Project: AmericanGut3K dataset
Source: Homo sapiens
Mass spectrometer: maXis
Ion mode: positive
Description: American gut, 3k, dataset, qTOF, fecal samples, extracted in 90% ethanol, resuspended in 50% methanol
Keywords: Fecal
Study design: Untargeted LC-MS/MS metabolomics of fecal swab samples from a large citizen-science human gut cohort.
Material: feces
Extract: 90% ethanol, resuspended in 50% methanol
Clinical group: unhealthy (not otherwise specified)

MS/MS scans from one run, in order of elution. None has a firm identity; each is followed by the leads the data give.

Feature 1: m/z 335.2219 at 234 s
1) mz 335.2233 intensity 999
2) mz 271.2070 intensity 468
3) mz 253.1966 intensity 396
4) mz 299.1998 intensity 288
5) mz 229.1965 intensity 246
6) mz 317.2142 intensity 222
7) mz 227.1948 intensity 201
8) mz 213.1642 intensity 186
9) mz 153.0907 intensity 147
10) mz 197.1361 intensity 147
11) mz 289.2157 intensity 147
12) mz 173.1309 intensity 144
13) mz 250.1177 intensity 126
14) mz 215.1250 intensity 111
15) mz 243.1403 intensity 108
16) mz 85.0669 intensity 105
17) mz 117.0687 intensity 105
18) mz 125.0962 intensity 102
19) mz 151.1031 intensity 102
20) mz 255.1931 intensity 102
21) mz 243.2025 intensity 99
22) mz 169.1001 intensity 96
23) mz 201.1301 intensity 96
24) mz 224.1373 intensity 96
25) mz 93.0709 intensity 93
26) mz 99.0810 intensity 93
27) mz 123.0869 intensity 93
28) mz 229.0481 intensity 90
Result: The ion is C20H31O4+. This scan alone may not settle the call.

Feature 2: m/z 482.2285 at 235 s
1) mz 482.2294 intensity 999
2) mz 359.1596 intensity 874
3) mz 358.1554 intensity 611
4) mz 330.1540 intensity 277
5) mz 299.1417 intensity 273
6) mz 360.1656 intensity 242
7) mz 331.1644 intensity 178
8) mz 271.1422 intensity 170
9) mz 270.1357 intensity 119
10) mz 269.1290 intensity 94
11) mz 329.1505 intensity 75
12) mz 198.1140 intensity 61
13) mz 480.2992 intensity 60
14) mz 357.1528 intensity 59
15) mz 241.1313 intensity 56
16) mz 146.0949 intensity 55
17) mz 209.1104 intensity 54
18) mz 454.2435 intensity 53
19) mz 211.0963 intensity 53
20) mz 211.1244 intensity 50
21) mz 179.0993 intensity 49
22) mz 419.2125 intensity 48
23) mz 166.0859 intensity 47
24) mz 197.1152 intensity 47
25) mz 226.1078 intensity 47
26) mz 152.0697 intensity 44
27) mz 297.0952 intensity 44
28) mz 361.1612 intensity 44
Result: Likely formula C26H31N3O6 ([M+H]+, ion C26H32N3O6+). Class: Tetrapyrroles and derivatives. (p = 0.74).
Assigned peaks: 152.0697 C8H10NO2+ | 166.0859 C9H12NO2+ | 211.0963 C11H15O4+ | 226.1078 C11H16NO4+ | 269.1290 C16H17N2O2+ | 270.1357 C16H18N2O2+• | 271.1422 C16H19N2O2+ | 299.1417 C22H19O+ (loss of C4H13N3O5) | 329.1505 C18H21N2O4+ (loss of C8H11NO2) | 331.1644 C18H23N2O4+ (loss of C8H9NO2) | 358.1554 C24H22O3+• | 359.1596 C19H23N2O5+ (loss of C7H9NO) | 482.2294 precursor

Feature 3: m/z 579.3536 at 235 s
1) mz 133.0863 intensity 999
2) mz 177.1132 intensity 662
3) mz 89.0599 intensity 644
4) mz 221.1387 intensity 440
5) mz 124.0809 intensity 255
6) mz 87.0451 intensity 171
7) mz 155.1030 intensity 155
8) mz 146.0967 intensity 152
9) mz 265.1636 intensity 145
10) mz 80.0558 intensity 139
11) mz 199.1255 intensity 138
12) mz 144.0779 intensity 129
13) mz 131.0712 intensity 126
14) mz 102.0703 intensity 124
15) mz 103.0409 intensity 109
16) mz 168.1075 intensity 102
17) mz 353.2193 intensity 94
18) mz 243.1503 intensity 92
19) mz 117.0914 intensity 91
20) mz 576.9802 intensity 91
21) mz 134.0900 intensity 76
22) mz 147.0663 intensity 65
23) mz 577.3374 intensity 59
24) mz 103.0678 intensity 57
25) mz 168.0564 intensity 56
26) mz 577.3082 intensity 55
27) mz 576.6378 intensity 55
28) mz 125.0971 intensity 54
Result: Best ion formula, uncertain: C32H51O9+. This scan alone may not settle the call. (p = 0.86).
Assigned peaks: 117.0914 C6H13O2+ | 265.1636 C12H25O6+

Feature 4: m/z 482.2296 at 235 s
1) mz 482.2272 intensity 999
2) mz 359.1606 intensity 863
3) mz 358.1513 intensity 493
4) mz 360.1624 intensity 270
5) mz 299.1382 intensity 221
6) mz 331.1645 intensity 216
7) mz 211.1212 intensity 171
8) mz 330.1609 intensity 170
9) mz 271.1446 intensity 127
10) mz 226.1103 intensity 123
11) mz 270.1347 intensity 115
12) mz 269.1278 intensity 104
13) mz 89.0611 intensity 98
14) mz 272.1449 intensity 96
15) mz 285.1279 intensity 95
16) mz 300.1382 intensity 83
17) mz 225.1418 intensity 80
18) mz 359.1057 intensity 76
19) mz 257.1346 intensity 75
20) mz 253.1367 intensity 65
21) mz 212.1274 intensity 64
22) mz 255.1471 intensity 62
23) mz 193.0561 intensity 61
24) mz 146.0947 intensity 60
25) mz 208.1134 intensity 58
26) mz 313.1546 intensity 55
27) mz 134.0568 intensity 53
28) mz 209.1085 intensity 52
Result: Likely formula C26H31N3O6 ([M+H]+, ion C26H32N3O6+). Class: Tetrapyrroles and derivatives. This scan alone may not settle the call. (p = 0.73).
Assigned peaks: 211.1212 C14H15N2+ | 226.1103 C14H14N2O+• | 255.1471 C16H19N2O+ | 269.1278 C16H17N2O2+ | 270.1347 C13H20NO5+ | 271.1446 C16H19N2O2+ | 285.1279 C21H17O+ (loss of C5H15N3O5) | 299.1382 C17H19N2O3+ (loss of C9H13NO3) | 300.1382 C21H18NO+ (loss of C5H14N2O5) | 313.1546 C18H21N2O3+ (loss of C8H11NO3) | 331.1645 C18H23N2O4+ (loss of C8H9NO2) | 358.1513 C19H22N2O5+• | 359.1606 C19H23N2O5+ (loss of C7H9NO) | 482.2272 precursor

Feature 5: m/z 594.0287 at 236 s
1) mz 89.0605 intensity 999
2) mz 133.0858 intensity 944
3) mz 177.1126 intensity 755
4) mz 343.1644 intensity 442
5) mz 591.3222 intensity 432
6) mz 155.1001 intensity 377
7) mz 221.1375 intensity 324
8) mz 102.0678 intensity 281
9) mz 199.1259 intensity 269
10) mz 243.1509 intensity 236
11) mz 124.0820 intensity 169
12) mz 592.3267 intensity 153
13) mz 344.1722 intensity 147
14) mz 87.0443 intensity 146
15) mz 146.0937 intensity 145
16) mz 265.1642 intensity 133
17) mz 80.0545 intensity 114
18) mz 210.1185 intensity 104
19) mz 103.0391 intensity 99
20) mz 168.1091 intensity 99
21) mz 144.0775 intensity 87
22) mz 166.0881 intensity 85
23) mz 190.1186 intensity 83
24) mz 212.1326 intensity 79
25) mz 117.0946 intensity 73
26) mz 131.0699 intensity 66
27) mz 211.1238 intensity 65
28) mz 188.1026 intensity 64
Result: Fragments with one fitting formula: 103.0391 C4H7O3+, 89.0605 C4H9O2+, 87.0443 C4H7O2+.

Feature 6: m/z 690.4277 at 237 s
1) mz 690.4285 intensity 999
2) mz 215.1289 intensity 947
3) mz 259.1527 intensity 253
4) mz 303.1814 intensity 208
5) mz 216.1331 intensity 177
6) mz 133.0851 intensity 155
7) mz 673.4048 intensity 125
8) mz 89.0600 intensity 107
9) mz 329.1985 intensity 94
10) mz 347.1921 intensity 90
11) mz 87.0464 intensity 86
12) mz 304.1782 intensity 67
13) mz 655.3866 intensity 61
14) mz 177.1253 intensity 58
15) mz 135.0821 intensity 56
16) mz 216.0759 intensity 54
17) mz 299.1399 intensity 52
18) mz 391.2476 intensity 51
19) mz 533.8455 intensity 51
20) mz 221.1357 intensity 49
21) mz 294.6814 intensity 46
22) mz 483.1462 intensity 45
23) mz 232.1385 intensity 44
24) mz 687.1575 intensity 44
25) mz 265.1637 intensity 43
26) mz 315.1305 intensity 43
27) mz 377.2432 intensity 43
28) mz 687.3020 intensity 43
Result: Best ion formula, uncertain: C31H64NO15+. This scan alone may not settle the call. (p = 0.88).
Assigned peaks: 89.0600 C4H9O2+ | 215.1289 C14H17NO+• | 259.1527 C13H23O5+ | 265.1637 C12H25O6+ | 655.3866 C31H59O14+ (loss of H2O + NH3) | 690.4285 precursor

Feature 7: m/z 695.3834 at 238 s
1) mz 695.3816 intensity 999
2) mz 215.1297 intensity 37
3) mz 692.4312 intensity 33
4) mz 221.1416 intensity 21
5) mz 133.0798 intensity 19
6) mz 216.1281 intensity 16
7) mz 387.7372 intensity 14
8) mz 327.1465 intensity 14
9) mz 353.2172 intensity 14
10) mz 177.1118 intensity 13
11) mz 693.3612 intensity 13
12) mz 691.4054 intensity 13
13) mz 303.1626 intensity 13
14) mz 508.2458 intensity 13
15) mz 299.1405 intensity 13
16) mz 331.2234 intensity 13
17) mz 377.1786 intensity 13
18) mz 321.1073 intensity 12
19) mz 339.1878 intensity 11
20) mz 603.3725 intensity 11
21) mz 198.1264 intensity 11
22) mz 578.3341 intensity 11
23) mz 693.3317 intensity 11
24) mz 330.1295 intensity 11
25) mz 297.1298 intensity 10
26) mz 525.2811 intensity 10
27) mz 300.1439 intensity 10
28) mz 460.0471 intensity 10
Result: Best ion formula, uncertain: C31H60NaO15+. This ion alone may not settle the call.

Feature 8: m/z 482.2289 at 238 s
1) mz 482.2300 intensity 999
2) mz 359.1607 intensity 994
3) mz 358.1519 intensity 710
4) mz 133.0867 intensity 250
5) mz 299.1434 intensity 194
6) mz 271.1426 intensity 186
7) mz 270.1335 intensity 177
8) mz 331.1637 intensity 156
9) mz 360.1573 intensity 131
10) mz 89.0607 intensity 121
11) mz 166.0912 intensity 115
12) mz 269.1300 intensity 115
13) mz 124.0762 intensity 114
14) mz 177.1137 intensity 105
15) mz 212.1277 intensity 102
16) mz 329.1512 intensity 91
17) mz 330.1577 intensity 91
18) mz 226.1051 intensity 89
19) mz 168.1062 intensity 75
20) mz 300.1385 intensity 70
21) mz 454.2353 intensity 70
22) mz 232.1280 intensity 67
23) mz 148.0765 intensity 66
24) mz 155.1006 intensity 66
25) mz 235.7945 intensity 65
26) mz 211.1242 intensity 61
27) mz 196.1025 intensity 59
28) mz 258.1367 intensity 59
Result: Likely formula C26H31N3O6 ([M+H]+, ion C26H32N3O6+). This scan alone may not settle the call. (p = 0.72).
Assigned peaks: 124.0762 C7H10NO+ | 212.1277 C11H18NO3+ | 232.1280 C9H18N3O4+ | 270.1335 C13H20NO5+ | 271.1426 C16H19N2O2+ | 299.1434 C22H19O+ (loss of C4H13N3O5) | 300.1385 C21H18NO+ (loss of C5H14N2O5) | 330.1577 C21H20N3O+ (loss of C5H12O5) | 331.1637 C18H23N2O4+ (loss of C8H9NO2) | 358.1519 C19H22N2O5+• | 359.1607 C19H23N2O5+ (loss of C7H9NO) | 454.2353 C25H32N3O5+ (loss of CO) | 482.2300 precursor

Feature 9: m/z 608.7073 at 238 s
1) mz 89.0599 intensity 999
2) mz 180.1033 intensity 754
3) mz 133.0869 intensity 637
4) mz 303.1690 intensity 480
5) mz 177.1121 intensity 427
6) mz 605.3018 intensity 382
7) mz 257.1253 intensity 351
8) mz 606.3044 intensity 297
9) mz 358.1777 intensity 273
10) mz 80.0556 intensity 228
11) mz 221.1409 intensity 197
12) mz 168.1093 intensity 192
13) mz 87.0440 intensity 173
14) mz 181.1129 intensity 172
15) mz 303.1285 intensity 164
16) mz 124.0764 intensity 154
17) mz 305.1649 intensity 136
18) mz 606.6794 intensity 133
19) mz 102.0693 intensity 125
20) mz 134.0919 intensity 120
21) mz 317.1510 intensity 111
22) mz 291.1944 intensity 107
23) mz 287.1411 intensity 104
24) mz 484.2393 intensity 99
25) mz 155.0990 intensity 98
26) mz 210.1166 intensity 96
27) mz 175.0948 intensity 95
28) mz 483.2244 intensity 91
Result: Fragments with one fitting formula: 124.0764 C7H10NO+, 89.0599 C4H9O2+, 87.0440 C4H7O2+.

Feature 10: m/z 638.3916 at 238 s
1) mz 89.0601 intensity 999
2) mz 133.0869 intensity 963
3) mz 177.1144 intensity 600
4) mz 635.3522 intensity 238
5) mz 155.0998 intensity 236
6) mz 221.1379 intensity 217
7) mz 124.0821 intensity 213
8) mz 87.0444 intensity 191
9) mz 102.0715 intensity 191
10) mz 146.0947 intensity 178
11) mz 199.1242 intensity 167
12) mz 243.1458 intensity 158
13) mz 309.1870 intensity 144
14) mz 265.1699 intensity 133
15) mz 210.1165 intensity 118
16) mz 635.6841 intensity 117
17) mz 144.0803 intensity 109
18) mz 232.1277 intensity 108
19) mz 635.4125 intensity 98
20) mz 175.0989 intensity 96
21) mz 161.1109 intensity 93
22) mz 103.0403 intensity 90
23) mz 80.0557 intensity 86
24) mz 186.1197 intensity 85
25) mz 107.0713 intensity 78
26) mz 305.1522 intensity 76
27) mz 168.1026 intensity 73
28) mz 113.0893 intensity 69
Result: Fragments with one fitting formula: 168.1026 C9H14NO2+, 144.0803 C10H10N+, 89.0601 C4H9O2+, 87.0444 C4H7O2+.

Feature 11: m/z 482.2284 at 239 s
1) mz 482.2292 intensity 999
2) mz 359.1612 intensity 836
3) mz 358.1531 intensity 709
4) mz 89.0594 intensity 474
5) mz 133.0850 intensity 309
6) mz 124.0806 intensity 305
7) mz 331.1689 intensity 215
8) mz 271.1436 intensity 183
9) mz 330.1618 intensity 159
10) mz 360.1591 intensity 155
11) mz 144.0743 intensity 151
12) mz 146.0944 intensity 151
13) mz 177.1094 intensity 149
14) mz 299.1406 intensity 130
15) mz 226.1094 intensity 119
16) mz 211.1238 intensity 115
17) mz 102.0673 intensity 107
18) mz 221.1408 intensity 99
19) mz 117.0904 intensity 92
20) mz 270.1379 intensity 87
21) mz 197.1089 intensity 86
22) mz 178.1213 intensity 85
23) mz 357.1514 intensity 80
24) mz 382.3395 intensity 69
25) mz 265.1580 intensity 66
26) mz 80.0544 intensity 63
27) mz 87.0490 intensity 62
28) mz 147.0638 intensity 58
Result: Likely formula C26H31N3O6 ([M+H]+, ion C26H32N3O6+). Class: Tetrapyrroles and derivatives. This scan alone may not settle the call. (p = 0.73).
Assigned peaks: 117.0904 C6H13O2+ | 178.1213 C11H16NO+ | 211.1238 C14H15N2+ | 226.1094 C14H14N2O+• | 265.1580 C19H21O+ | 271.1436 C16H19N2O2+ | 330.1618 C23H22O2+• | 331.1689 C23H23O2+ (loss of C3H9N3O4) | 358.1531 C19H22N2O5+• | 482.2292 precursor

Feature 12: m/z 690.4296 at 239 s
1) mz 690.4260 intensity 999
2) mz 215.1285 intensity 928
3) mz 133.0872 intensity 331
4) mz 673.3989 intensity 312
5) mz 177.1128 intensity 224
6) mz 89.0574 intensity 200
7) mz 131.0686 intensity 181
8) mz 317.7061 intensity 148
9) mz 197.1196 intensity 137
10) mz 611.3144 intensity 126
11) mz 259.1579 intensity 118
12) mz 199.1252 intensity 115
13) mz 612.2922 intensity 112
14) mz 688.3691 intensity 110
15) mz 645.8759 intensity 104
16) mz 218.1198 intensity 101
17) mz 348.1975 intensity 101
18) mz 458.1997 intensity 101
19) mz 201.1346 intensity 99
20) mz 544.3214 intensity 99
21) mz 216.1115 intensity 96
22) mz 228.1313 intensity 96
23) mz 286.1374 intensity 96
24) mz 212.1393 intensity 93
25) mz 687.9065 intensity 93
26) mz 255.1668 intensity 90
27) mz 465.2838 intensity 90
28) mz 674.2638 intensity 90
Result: Best ion formula, uncertain: C31H64NO15+. This scan alone may not settle the call.

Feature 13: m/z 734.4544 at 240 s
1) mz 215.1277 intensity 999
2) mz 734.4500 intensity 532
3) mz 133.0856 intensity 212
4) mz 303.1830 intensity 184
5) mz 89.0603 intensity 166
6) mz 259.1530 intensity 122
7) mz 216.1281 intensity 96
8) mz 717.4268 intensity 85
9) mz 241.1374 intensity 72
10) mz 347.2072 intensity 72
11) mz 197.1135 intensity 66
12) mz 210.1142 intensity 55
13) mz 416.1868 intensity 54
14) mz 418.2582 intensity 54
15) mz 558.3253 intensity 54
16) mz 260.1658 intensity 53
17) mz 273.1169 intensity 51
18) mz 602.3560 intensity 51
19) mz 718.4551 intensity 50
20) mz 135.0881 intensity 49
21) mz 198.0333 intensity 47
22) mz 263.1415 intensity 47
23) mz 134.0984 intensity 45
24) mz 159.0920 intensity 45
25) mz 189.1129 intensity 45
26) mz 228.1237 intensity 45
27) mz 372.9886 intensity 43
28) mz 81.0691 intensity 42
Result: Likely formula C33H64O16 ([M+NH4]+, ion C33H68NO16+). (p = 0.80).
Assigned peaks: 81.0691 C6H9+ | 89.0603 C4H9O2+ | 189.1129 C9H17O4+ | 215.1277 C11H19O4+ | 228.1237 C11H18NO4+ | 259.1530 C13H23O5+ | 263.1415 C19H19O+ | 273.1169 C9H21O9+ | 303.1830 C18H25NO3+• | 347.2072 C17H31O7+ | 602.3560 C30H52NO11+ (loss of C3H16O5) | 717.4268 C33H65O16+ (loss of NH3) | 734.4500 precursor

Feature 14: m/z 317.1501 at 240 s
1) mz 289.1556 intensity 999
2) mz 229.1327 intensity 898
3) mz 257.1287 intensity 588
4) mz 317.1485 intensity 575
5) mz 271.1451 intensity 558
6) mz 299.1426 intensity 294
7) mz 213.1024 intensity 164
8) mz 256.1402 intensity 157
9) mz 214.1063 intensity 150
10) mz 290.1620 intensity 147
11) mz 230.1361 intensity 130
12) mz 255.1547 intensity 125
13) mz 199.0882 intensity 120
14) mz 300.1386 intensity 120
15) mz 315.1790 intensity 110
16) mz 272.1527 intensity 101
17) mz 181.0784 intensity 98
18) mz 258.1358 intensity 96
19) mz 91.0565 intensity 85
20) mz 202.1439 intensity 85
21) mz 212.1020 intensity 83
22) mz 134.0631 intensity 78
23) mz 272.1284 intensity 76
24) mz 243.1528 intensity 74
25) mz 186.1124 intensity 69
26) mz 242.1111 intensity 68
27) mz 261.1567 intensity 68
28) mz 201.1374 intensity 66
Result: Likely formula C17H20N2O4 ([M+H]+, ion C17H21N2O4+). (p = 0.84).
Assigned peaks: 186.1124 C9H16NO3+ (loss of C8H5NO) | 201.1374 C13H17N2+ (loss of C4H4O4) | 213.1024 C13H13N2O+ (loss of C4H8O3) | 214.1063 C10H16NO4+ (loss of C7H5N) | 229.1327 C14H17N2O+ (loss of C3H4O3) | 257.1287 C15H17N2O2+ (loss of C2H4O2) | 271.1451 C16H19N2O2+ (loss of CH2O2) | 272.1284 C16H18NO3+ (loss of CH3NO) | 272.1527 C16H20N2O2+• | 289.1556 C16H21N2O3+ (loss of CO) | 317.1485 precursor

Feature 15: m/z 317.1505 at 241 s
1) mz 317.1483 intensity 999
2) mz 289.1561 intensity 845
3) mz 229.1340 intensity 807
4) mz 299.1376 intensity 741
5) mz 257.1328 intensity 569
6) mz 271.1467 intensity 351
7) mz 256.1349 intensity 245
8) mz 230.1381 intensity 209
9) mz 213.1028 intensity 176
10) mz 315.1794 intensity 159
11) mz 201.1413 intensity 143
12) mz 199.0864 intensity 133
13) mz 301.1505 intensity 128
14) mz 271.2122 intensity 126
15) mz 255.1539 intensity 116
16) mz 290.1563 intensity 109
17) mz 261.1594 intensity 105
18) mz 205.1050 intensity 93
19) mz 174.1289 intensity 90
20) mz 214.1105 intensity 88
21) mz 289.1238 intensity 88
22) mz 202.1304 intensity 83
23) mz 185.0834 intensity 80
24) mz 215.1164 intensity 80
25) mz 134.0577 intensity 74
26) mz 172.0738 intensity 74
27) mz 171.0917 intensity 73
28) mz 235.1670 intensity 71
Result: Likely formula C17H20N2O4 ([M+H]+, ion C17H21N2O4+).

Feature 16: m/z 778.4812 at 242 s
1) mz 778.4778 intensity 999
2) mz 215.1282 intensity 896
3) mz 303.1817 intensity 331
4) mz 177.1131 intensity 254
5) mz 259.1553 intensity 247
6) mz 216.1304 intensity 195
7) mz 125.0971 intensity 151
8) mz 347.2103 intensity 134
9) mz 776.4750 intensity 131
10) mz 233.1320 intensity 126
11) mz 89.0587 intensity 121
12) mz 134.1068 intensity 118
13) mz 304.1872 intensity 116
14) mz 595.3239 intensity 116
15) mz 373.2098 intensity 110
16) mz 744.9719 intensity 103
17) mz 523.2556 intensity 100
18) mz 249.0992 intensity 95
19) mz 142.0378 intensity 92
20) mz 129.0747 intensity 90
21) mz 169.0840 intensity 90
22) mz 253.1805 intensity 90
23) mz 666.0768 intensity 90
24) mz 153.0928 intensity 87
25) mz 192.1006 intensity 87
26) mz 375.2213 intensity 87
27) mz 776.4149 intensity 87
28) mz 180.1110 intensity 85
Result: The ion is C35H72NO17+. This scan alone may not settle the call. (p = 0.94).
Assigned peaks: 89.0587 C4H9O2+ | 192.1006 C11H14NO2+ | 215.1282 C11H19O4+ | 233.1320 C18H17+ | 249.0992 C13H15NO4+• | 253.1805 C15H25O3+ | 259.1553 C16H21NO2+• | 303.1817 C18H25NO3+• | 347.2103 C20H29NO4+• | 373.2098 C18H31NO7+• | 523.2556 C20H43O15+ | 778.4778 precursor

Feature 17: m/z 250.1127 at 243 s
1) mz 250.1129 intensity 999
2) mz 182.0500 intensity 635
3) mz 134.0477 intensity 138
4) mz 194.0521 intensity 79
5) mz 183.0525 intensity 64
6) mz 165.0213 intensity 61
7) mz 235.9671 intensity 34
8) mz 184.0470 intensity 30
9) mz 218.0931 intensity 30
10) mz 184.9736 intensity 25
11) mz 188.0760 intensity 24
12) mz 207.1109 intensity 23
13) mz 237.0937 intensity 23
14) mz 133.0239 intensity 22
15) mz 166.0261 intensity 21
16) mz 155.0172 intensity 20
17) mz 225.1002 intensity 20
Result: Likely formula C11H15N5S ([M+H]+, ion C11H16N5S+). This scan alone may not settle the call. (p = 0.71).
Possible structures for C11H15N5S [M+H]+ (probability): N-(3-methylbut-2-enyl)-2-methylsulfanyl-7H-purin-6-amine, CSc1nc(NCC=C(C)C)c2[nH]cnc2n1 0.17 | something else 0.83
Assigned peaks: 182.0500 C6H8N5S+ (loss of C5H8) | 250.1129 precursor

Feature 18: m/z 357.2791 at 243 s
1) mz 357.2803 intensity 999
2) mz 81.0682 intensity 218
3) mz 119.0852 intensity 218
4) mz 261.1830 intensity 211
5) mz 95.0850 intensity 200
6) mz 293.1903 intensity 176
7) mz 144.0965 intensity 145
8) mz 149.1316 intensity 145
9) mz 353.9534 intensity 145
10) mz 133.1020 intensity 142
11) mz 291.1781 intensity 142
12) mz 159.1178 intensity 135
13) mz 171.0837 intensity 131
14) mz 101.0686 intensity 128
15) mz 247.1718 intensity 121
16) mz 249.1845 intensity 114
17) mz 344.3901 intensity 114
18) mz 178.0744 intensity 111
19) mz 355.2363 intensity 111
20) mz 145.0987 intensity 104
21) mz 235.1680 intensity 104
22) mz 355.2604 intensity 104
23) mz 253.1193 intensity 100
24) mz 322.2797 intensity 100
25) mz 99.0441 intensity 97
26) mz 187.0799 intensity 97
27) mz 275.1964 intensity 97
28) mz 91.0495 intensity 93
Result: Best ion formula, uncertain: C24H37O2+.

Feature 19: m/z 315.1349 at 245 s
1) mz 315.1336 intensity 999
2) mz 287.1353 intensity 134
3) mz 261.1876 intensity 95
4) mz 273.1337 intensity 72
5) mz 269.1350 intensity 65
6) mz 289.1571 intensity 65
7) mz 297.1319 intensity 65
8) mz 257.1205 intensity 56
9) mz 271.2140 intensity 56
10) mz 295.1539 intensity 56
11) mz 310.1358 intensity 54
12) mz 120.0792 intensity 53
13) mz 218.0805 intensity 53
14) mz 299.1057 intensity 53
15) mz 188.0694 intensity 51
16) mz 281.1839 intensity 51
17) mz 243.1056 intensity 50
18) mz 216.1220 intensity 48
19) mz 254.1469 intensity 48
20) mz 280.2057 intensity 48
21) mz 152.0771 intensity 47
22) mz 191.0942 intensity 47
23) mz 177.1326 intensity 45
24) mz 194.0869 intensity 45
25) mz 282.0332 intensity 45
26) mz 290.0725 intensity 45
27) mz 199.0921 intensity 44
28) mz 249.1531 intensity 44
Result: Best ion formula, uncertain: C17H19N2O4+. This scan alone may not settle the call.
